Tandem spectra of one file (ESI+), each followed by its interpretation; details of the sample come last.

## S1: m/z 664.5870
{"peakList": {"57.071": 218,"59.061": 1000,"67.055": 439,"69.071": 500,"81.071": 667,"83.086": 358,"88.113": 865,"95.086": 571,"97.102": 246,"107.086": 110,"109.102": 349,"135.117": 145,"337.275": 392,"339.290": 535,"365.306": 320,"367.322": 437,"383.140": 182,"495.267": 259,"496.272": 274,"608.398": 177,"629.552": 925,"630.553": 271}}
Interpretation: Composition C41H78NO5+; not identified further. Likely class: Glycerolipids. Elutes at 14.1 min.
Fragment ions: m/z 57.071 C4H9+ | m/z 67.055 C5H7+ | m/z 69.071 C5H9+ | m/z 81.071 C6H9+ | m/z 83.086 C6H11+ | m/z 95.086 C7H11+ | m/z 97.102 C7H13+ | m/z 107.086 C8H11+ | m/z 109.102 C8H13+ | m/z 135.117 C10H15+ | m/z 337.275 C21H37O3+ | m/z 339.290 C21H39O3+ | m/z 365.306 C23H41O3+ | m/z 367.322 C23H43O3+ | m/z 629.552 C41H73O4+ loss of H2O + NH3

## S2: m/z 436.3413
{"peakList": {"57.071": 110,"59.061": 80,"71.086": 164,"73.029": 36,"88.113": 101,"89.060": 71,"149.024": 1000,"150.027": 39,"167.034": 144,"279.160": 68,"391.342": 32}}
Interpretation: Ion C26H46NO4+, likely [M+NH4]+ of C26H42O4; structure open. Likely class: Benzene and substituted derivatives. Elutes at 14.3 min.
Candidates for C26H42O4 [M+NH4]+, with the chance of each: Dinonyl phthalate, CCCCCCCCCOC(=O)c1ccccc1C(=O)OCCCCCCCCC 0.11 | Octyl decyl phthalate, CCCCCCCCCCOC(=O)c1ccccc1C(=O)OCCCCCCCC 0.05 | 1-O-heptyl 2-O-undecyl benzene-1,2-dicarboxylate, CCCCCCCCCCCOC(=O)c1ccccc1C(=O)OCCCCCCC 0.04 | bis(2-ethylheptyl) benzene-1,2-dicarboxylate, CCCCCC(CC)COC(=O)c1ccccc1C(=O)OCC(CC)CCCCC 0.03 | not listed 0.77
Fragment ions: m/z 57.071 C4H9+ | m/z 71.086 C5H11+ | m/z 149.024 C8H5O3+ | m/z 167.034 C8H7O4+ | m/z 279.160 C16H23O4+

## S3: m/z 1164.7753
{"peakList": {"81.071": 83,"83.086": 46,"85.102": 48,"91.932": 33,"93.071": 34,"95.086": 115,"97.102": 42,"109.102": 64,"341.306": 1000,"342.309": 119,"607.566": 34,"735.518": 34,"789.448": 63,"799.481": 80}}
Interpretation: Low-mass fragments fit 109.102 C8H13+, 95.086 C7H11+, 81.071 C6H9+. Elutes at 14.5 min.

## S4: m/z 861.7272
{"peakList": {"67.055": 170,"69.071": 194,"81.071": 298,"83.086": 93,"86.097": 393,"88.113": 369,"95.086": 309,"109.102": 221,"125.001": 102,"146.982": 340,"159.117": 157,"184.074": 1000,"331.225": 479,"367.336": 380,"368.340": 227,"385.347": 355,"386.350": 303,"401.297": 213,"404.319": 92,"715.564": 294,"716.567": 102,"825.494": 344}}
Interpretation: Low-mass fragments fit 109.102 C8H13+, 95.086 C7H11+, 88.113 C5H14N+, 86.097 C5H12N+, 83.086 C6H11+, 81.071 C6H9+, 69.071 C5H9+, 67.055 C5H7+. Elutes at 14.6 min.

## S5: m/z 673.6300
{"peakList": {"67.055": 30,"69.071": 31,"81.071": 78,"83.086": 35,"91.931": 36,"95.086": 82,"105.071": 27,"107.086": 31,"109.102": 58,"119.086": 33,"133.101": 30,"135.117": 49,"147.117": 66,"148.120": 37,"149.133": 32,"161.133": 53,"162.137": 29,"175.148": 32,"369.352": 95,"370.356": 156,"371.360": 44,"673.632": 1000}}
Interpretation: Low-mass fragments fit 149.133 C11H17+, 135.117 C10H15+, 119.086 C9H11+, 109.102 C8H13+, 107.086 C8H11+, 105.071 C8H9+, 95.086 C7H11+, 83.086 C6H11+, 81.071 C6H9+, 69.071 C5H9+, 67.055 C5H7+. Elutes at 15.0 min.

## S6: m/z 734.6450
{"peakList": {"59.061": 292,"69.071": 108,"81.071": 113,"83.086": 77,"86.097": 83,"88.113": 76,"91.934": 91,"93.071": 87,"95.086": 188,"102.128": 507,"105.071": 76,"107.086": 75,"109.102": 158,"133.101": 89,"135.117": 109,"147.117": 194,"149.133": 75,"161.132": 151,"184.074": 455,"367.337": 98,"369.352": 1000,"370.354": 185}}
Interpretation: Low-mass fragments fit 109.102 C8H13+, 107.086 C8H11+, 105.071 C8H9+, 102.128 C6H16N+, 95.086 C7H11+, 93.071 C7H9+, 88.113 C5H14N+, 86.097 C5H12N+, 83.086 C6H11+, 81.071 C6H9+, 69.071 C5H9+, 59.061 C2H7N2+. Elutes at 15.1 min.

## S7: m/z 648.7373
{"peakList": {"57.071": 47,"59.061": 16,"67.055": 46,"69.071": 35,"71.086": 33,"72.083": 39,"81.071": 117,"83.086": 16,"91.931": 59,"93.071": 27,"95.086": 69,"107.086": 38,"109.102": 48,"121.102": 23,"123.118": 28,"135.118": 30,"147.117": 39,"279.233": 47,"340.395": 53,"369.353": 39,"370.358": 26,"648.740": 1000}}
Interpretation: Low-mass fragments fit 147.117 C11H15+, 135.118 C10H15+, 123.118 C9H15+, 121.102 C9H13+, 109.102 C8H13+, 107.086 C8H11+, 95.086 C7H11+, 93.071 C7H9+, 83.086 C6H11+, 81.071 C6H9+, 71.086 C5H11+, 69.071 C5H9+, 67.055 C5H7+, 59.061 C2H7N2+, 57.071 C4H9+. Elutes at 16.2 min.

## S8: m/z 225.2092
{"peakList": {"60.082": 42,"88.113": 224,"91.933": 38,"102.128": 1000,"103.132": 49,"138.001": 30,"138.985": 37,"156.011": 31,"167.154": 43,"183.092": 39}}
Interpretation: Low-mass fragments fit 102.128 C6H16N+, 88.113 C5H14N+. Ranked ion formulas (unconfirmed): C12H25N4+ 0.12. Elutes at 17.9 min.

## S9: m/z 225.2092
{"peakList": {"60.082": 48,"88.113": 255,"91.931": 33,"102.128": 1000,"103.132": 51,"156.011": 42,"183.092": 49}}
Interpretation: Low-mass fragments fit 102.128 C6H16N+, 88.113 C5H14N+. Ranked ion formulas (unconfirmed): C12H25N4+ 0.26. Elutes at 18.4 min.

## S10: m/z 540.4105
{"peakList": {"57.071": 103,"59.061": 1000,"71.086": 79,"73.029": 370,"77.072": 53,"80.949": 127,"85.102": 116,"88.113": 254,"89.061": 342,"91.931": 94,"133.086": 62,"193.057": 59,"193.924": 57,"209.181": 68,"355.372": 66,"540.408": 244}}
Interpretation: Low-mass fragments fit 89.061 C4H9O2+, 88.113 C5H14N+, 85.102 C6H13+, 77.072 C2H9N2O+, 73.029 C3H5O2+, 71.086 C5H11+, 59.061 C2H7N2+, 57.071 C4H9+. Elutes at 18.9 min.

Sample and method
Source: Homo sapiens
Acquired on: Q-Exactive
Preparation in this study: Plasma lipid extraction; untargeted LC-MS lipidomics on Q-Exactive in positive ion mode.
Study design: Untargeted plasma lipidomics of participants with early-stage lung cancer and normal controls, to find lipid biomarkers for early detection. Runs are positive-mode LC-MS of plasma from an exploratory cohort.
Clinical group: normal control
Material: plasma
Method: positive mode LC-MS, Q-Exactive
Project: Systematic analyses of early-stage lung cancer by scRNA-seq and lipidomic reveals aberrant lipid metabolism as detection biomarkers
